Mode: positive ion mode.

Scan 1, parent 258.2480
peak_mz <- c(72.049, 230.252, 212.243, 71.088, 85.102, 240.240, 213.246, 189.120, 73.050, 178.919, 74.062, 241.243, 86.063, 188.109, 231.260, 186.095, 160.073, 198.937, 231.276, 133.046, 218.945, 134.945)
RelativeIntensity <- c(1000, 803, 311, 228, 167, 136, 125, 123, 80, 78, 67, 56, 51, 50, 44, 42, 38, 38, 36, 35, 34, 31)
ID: Neutral losses: CO to 230.252, CH2O2 to 212.243. No confident formula. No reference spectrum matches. Elutes at 5.3 min.

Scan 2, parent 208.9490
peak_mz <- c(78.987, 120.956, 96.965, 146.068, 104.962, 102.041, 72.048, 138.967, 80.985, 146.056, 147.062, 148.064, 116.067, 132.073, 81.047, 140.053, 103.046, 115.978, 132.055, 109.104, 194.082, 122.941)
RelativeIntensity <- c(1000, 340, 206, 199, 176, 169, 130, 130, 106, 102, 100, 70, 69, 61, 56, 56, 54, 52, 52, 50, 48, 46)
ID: Likely inorganic or metal-containing ion. A better scan would help confirm this. Confidence 0.78. Elutes at 4.9 min.

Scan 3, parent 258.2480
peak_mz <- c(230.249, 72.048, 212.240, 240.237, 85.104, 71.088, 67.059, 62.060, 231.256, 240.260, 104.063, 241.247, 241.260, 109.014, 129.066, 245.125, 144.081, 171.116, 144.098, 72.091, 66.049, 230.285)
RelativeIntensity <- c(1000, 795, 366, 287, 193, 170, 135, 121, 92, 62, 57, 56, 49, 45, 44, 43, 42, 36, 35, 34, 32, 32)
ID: Neutral losses: H2O to 240.237. No confident formula. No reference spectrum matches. Elutes at 5.4 min.

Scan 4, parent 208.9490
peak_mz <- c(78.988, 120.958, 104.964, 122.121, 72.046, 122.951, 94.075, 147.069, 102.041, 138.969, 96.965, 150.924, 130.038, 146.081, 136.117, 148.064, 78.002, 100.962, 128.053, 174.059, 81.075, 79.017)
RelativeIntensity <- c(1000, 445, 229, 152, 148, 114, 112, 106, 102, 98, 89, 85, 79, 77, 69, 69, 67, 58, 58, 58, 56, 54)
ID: Likely inorganic or metal-containing ion. A better scan would help confirm this. Confidence 0.78. Elutes at 4.9 min.

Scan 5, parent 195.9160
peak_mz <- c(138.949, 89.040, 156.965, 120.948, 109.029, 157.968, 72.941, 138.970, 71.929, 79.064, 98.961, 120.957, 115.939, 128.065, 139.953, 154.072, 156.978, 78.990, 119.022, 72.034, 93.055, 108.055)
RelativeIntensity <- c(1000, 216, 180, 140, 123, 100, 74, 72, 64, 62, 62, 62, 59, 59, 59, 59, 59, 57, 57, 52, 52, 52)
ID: Likely inorganic or metal-containing ion. A better scan would help confirm this. Confidence 0.78. Elutes at 4.8 min.

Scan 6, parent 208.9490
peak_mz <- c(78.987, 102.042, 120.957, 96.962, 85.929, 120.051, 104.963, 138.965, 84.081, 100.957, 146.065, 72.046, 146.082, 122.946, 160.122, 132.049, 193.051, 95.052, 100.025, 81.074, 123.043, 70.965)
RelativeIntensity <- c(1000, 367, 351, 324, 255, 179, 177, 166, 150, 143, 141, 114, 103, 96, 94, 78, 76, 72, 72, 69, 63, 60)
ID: Likely inorganic or metal-containing ion. A better scan would help confirm this. Confidence 0.78. Elutes at 4.9 min.

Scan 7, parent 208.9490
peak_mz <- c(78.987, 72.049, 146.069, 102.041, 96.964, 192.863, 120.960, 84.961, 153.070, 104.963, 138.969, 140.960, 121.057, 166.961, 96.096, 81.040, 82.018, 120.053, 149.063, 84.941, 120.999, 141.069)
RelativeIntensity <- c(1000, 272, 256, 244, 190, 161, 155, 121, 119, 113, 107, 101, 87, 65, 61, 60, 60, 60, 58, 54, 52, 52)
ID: Likely inorganic or metal-containing ion. A better scan would help confirm this. Confidence 0.78. Elutes at 4.8 min.

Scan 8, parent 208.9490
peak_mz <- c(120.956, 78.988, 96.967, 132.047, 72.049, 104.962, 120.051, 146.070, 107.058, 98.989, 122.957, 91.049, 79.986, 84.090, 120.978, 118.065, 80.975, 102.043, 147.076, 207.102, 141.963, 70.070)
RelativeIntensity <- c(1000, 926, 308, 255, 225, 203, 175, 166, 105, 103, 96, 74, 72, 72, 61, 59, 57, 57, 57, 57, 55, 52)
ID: Likely inorganic or metal-containing ion. A better scan would help confirm this. Confidence 0.78. Elutes at 5.0 min.

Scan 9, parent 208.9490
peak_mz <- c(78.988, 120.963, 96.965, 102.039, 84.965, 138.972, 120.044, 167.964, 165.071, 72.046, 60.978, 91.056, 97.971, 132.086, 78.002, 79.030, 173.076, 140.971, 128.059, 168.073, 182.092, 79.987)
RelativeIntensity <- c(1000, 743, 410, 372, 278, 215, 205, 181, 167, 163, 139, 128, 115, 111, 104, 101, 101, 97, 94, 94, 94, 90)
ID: Likely inorganic or metal-containing ion. A better scan would help confirm this. Confidence 0.78. Elutes at 4.8 min.

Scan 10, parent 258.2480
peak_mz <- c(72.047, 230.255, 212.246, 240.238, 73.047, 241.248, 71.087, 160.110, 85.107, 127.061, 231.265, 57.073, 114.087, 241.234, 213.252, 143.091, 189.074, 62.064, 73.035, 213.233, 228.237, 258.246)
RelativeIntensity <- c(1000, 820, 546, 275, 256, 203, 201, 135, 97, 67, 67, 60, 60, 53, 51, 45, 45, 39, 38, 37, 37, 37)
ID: Neutral losses: H2O to 240.238. No confident formula. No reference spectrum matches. Elutes at 5.3 min.

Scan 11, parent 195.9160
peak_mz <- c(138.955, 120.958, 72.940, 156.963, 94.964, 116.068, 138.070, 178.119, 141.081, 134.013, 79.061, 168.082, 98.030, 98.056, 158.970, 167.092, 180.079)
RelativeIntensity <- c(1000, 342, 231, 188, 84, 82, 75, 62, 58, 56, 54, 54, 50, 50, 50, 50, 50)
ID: Likely inorganic or metal-containing ion. A better scan would help confirm this. Confidence 0.78. Elutes at 5.0 min.

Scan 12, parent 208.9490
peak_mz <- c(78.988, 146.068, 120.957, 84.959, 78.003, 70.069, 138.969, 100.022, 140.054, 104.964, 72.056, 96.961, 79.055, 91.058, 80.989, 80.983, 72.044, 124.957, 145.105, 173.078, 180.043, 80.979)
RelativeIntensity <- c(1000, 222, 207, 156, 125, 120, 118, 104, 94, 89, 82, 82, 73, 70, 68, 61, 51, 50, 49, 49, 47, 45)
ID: Likely inorganic or metal-containing ion. A better scan would help confirm this. Confidence 0.78. Elutes at 4.9 min.

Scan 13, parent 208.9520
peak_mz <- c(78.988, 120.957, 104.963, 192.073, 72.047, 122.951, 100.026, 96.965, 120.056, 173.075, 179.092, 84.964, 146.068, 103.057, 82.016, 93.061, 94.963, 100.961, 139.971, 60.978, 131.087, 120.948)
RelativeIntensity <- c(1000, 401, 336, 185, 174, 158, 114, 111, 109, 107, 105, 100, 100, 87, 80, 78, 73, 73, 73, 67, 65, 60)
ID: Neutral losses: C3H2O3 to 122.951. No confident formula. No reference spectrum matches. Elutes at 4.6 min.

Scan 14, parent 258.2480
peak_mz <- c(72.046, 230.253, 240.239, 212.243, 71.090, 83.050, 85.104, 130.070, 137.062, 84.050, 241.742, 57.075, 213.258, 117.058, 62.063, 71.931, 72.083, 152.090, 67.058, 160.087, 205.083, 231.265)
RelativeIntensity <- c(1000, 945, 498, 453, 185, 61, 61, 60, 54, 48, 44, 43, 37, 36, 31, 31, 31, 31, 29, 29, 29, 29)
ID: Neutral losses: CO to 230.253. No confident formula. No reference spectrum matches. Elutes at 5.4 min.

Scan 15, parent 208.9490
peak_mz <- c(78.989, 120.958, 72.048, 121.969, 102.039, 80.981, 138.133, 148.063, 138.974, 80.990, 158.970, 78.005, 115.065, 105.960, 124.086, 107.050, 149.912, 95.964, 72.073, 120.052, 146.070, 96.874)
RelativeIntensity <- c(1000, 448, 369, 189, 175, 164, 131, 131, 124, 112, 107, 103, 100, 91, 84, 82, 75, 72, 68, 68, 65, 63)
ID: No confident formula. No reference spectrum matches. Elutes at 5.1 min.

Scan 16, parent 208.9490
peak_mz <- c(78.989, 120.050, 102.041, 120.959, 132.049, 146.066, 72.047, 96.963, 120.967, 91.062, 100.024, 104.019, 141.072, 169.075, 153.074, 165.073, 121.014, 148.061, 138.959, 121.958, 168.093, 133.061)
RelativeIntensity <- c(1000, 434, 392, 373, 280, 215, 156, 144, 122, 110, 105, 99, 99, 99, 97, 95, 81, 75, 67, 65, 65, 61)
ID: Likely inorganic or metal-containing ion. A better scan would help confirm this. Confidence 0.78. Elutes at 4.7 min.

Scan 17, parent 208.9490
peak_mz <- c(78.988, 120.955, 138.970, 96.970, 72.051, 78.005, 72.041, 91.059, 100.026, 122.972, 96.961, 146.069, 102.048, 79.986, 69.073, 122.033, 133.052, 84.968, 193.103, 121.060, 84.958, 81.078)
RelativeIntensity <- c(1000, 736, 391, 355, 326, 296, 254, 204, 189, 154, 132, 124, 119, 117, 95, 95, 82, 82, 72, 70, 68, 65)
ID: Likely inorganic or metal-containing ion. A better scan would help confirm this. Confidence 0.78. Elutes at 4.6 min.

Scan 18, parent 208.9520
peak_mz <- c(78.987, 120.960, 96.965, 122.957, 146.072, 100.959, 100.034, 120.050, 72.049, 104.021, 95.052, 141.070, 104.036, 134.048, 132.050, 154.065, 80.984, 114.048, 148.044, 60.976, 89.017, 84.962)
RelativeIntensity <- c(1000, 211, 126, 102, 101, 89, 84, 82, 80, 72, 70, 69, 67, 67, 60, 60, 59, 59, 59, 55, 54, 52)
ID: No confident formula. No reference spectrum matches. Elutes at 5.0 min.

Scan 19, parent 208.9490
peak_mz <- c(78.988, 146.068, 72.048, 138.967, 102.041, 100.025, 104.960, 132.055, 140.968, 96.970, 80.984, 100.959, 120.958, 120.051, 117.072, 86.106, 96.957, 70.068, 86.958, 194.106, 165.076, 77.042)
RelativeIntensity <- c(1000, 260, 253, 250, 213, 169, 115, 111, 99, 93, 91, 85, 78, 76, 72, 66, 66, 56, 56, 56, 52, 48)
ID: Likely inorganic or metal-containing ion. A better scan would help confirm this. Confidence 0.78. Elutes at 4.7 min.

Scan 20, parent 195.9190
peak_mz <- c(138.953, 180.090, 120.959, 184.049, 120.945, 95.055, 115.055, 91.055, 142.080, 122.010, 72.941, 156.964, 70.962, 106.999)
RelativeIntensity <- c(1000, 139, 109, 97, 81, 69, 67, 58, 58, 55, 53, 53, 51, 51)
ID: Likely inorganic or metal-containing ion. Confidence 0.80. Elutes at 5.2 min.

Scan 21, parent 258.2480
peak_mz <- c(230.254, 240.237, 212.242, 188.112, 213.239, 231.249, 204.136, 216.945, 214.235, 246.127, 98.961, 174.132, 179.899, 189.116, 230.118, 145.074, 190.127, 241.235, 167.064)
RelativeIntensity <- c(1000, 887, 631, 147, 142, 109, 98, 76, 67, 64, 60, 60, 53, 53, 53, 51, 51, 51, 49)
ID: Neutral losses: H2O to 240.237, CH2O2 to 212.242. No confident formula. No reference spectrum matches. Elutes at 5.3 min.

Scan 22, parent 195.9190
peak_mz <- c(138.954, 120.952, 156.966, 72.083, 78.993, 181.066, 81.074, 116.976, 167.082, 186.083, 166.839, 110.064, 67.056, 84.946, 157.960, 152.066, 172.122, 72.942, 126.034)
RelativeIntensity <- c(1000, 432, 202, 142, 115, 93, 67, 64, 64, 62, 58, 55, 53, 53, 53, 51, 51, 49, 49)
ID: Likely inorganic or metal-containing ion. A better scan would help confirm this. Confidence 0.78. Elutes at 5.0 min.

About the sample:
Source: Rhizoctonia solani
Instrument: Xevo G2 Q-Tof
Preparation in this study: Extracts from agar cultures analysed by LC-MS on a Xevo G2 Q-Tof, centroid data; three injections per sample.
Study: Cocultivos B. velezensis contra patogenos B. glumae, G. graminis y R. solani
